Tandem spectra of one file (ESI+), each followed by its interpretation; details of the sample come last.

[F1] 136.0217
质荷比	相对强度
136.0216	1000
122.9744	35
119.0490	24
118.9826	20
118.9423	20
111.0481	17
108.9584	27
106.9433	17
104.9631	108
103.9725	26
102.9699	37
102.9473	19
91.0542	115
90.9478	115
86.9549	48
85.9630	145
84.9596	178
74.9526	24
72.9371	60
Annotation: Likely inorganic or metal-containing ion. Estimated probability 0.80. Eluted at 4.0 min.

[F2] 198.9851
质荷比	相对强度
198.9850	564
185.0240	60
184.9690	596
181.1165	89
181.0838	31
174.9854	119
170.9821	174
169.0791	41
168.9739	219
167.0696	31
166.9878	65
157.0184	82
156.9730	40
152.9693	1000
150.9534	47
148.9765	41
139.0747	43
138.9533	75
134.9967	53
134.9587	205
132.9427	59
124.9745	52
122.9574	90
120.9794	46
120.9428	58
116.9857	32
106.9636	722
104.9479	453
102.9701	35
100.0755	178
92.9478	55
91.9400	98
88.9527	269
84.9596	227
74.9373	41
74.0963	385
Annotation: Likely inorganic or metal-containing ion. Estimated probability 0.80. Eluted at 5.7 min.

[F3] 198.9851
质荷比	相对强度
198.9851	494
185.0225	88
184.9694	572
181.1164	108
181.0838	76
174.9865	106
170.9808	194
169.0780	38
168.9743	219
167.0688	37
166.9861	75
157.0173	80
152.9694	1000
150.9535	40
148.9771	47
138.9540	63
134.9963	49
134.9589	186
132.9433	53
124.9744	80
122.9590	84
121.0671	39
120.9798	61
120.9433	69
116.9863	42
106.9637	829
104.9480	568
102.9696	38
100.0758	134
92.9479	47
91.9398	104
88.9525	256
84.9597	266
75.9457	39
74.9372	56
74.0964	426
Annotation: Likely inorganic or metal-containing ion. Estimated probability 0.80. Eluted at 6.1 min.

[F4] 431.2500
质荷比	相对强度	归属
415.9820	70
415.8611	77
300.1534	192
243.1343	124	C11H19N2O4+
229.1177	1000	C10H17N2O4+
203.1389	521	C9H19N2O3+
202.1255	60
201.1230	794	C9H17N2O3+
201.0836	85
145.1717	47
143.1192	58
132.1020	401	C6H14NO2+
125.0967	80	C8H13O+
102.0546	129	C4H8NO2+
99.9592	51
86.0963	190	C5H12N+
72.0807	652	C4H10N+
Annotation: Best ion formula, uncertain: C19H35N4O7+. Estimated probability 0.79. Eluted at 6.3 min.

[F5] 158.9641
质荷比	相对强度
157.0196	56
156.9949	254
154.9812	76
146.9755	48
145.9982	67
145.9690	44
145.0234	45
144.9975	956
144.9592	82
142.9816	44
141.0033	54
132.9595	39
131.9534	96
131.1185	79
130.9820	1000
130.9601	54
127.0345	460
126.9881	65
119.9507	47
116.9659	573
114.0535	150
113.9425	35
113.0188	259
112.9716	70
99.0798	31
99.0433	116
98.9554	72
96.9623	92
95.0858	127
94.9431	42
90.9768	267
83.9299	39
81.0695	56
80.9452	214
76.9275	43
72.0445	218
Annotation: No confident formula. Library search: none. Eluted at 7.0 min.

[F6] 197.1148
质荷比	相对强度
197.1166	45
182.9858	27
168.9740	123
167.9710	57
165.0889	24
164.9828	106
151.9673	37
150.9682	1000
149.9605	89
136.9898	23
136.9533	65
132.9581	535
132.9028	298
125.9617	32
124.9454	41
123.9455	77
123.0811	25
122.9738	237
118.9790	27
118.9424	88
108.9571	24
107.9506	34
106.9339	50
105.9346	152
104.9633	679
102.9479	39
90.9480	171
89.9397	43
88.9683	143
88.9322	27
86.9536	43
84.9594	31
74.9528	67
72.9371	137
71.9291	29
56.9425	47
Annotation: Likely inorganic or metal-containing ion. Estimated probability 0.80. Eluted at 7.9 min.

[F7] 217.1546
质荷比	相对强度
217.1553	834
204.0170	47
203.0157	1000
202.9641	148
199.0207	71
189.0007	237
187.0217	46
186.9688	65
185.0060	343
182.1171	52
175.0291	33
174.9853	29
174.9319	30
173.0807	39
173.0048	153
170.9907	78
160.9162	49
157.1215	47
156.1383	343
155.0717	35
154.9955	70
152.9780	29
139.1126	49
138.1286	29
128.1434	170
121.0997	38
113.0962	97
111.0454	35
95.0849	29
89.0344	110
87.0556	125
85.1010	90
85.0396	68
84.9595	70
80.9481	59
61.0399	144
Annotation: Best ion formula, uncertain: C10H21N2O3+. Eluted at 8.0 min.

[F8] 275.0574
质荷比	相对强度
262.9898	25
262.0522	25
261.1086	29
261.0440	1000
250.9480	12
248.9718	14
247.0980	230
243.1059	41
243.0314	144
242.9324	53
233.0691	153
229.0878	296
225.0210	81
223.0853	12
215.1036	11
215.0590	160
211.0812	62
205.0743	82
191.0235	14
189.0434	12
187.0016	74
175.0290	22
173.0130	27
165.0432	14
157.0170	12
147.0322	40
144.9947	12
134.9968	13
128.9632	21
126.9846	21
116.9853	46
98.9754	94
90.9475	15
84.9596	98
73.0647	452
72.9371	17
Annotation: Losses from the precursor: CH4O to 243.0314. No confident formula. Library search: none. Eluted at 9.0 min.

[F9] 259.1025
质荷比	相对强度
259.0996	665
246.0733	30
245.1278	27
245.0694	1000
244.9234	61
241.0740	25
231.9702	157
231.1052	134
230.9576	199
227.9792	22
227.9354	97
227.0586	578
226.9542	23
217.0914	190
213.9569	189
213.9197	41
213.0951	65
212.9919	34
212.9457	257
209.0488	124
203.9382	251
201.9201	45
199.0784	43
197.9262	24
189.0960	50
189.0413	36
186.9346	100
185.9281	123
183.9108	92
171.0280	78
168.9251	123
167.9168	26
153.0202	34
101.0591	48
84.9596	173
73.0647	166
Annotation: Losses from the precursor: C2H2O to 217.0914. No confident formula. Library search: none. Eluted at 9.1 min.

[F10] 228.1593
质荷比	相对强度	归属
228.1623	180
220.2054	36
215.0586	16
213.9620	24
211.1517	38
210.1486	1000	C12H20NO2+ (loss of H2O)
210.1133	18
210.1020	29
204.9431	29
203.9371	117
200.9518	21
196.9609	18
196.9191	39
186.9351	91
185.9284	47
183.9115	24
182.9401	33
182.1540	316	C11H20NO+ (loss of CH2O2)
168.9242	83
132.9023	158
131.9066	37
128.0707	390	C6H10NO2+
111.0442	112	C6H7O2+
100.1116	38
100.0757	141	C5H10NO+
84.9599	21
83.0863	47	C6H11+
56.9949	16
Annotation: Best ion formula, uncertain: C12H22NO3+. Another ion of the same compound would help confirm this. Estimated probability 0.84. Eluted at 9.1 min.

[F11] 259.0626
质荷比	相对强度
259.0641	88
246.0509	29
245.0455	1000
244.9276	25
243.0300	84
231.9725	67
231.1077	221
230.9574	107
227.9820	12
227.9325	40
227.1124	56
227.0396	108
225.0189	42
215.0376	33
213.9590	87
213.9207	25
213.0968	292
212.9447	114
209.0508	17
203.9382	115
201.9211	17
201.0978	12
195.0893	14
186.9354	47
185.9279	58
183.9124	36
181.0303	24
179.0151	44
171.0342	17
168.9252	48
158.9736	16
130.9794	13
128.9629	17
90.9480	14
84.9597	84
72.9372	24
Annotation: Reads as iron adduct ion (FeC7H22NO3Cl+). Estimated probability 0.84. Eluted at 9.2 min.

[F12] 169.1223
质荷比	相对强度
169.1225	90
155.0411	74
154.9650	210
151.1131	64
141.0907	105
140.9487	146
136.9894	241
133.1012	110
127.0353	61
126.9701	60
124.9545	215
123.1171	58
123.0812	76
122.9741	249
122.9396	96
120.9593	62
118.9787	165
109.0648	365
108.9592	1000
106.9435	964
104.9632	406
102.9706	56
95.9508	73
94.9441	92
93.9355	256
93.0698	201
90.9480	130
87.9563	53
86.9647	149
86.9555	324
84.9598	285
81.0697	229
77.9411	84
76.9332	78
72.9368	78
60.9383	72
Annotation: Ion C10H17O2+, likely [M+H]+ of C10H16O2; structure open. Some main peaks are unassigned, so the spectrum may be mixed. Eluted at 9.3 min.

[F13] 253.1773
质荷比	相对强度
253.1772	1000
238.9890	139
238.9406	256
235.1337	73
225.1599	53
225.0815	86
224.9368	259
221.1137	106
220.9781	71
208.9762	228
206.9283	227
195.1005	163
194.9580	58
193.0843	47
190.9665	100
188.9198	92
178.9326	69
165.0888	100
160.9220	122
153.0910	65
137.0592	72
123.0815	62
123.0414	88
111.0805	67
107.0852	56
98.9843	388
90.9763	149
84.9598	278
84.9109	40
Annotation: No confident formula. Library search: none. Eluted at 9.5 min.

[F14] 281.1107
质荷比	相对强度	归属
281.1100	1000	C17H17N2S+ (precursor)
267.0617	6
266.9041	9
252.8809	7
249.1053	5
248.9661	22
248.9054	7
247.1244	8
238.9495	10
234.9536	7
224.9344	5
220.9038	11
192.9108	5
174.8992	7
165.0480	102	C8H9N2S+
164.0401	91	C8H8N2S+•
163.0631	6
163.0324	96	C8H7N2S+
118.0732	8
117.0699	175	C9H9+
115.0542	50	C9H7+
91.0536	6
90.9769	6
84.9594	8
Annotation: Ion C17H17N2S+, likely [M+H]+ of C17H16N2S; structure open. Estimated probability 0.74. Eluted at 9.7 min.

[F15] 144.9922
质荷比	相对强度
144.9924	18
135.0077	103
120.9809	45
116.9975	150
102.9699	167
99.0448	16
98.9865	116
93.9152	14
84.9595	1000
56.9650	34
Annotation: Likely inorganic or metal-containing ion. Estimated probability 0.80. Eluted at 9.8 min.

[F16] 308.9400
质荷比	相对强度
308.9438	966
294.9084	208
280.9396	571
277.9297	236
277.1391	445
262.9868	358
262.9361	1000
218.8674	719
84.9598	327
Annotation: Likely inorganic or metal-containing ion. Estimated probability 0.80. Eluted at 9.8 min.

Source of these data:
Sample origin: Mus musculus
Acquired on: Q Exactive HF
Material: pancreatic islets
Project: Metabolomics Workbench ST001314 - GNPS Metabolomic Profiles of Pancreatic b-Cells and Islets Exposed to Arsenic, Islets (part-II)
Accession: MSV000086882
